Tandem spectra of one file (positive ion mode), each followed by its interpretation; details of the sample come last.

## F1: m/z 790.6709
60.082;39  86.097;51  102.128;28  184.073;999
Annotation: Likely the lipid PC O-37:0 (C45H92NO7P, [M+H]+). It comes off at 25.6 min. Collision energy 30.
Assigned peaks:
184.073: C5H15NO4P+
86.097: C5H12N+

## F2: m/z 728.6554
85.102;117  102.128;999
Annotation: Tentative formulas, best first: C47H86NO4+ 0.88. Fragments with one fitting formula: 102.128 C6H16N+, 85.102 C6H13+. It comes off at 25.6 min. Collision energy 30.

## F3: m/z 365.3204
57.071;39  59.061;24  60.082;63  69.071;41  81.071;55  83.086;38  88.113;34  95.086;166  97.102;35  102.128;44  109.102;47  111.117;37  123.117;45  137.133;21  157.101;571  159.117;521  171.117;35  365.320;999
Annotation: Best ion formula, uncertain: C27H41+. It comes off at 25.8 min. Collision energy 30.
Assigned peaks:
365.320: precursor
171.117: C13H15+
159.117: C12H15+
157.101: C12H13+
123.117: C9H15+
111.117: C8H15+
109.102: C8H13+
97.102: C7H13+
95.086: C7H11+
83.086: C6H11+
81.071: C6H9+
69.071: C5H9+
57.071: C4H9+

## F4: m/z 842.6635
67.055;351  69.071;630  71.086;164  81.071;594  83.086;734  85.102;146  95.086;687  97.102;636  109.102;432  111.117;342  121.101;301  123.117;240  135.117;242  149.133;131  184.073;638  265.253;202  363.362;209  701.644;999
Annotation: Best ion formula, uncertain: C48H93NO8P+. Class: Glycerophospholipids. It comes off at 25.9 min. Collision energy 30.
Assigned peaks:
701.644: C46H85O4+
363.362: C25H47O+
265.253: C18H33O+
184.073: C5H15NO4P+
149.133: C11H17+
135.117: C10H15+
123.117: C9H15+
121.101: C9H13+
111.117: C8H15+
109.102: C8H13+
97.102: C7H13+
95.086: C7H11+
85.102: C6H13+
83.086: C6H11+
81.071: C6H9+
71.086: C5H11+
69.071: C5H9+
67.055: C5H7+

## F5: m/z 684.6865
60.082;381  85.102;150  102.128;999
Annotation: Fragments with one fitting formula: 102.128 C6H16N+, 85.102 C6H13+. It comes off at 26.0 min. Collision energy 30.

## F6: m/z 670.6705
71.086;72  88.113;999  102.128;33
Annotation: Tentative formulas, best first: C42H88NO4+ 0.82. Fragments with one fitting formula: 88.113 C5H14N+, 71.086 C5H11+. It comes off at 26.0 min. Collision energy 30.

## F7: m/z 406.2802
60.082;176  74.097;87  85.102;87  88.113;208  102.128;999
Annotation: Best ion formula, uncertain: C20H40NO7+. Another ion of the same compound would help confirm this. It comes off at 26.1 min. Collision energy 30.
Assigned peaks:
102.128: C6H16N+
88.113: C5H14N+
85.102: C6H13+
74.097: C4H12N+
60.082: C3H10N+

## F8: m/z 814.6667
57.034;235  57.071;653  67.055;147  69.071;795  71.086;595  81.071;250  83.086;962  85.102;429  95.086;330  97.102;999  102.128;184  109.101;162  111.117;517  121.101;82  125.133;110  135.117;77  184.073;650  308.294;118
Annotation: Best ion formula, uncertain: C47H93NO7P+. It comes off at 26.1 min. Collision energy 30.
Assigned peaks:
308.294: C20H38NO+
184.073: C5H15NO4P+
135.117: C10H15+
125.133: C9H17+
121.101: C9H13+
111.117: C8H15+
109.101: C8H13+
102.128: C6H16N+
97.102: C7H13+
95.086: C7H11+
85.102: C6H13+
83.086: C6H11+
81.071: C6H9+
71.086: C5H11+
69.071: C5H9+
67.055: C5H7+
57.071: C4H9+
57.034: C3H5O+

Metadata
Organism: Homo sapiens
Instrument: Thermo Q Exactive Orbitrap
Material: pancreatic cancer cells
Extract: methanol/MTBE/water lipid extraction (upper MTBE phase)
Strain: MiaPaCa-2
Sample: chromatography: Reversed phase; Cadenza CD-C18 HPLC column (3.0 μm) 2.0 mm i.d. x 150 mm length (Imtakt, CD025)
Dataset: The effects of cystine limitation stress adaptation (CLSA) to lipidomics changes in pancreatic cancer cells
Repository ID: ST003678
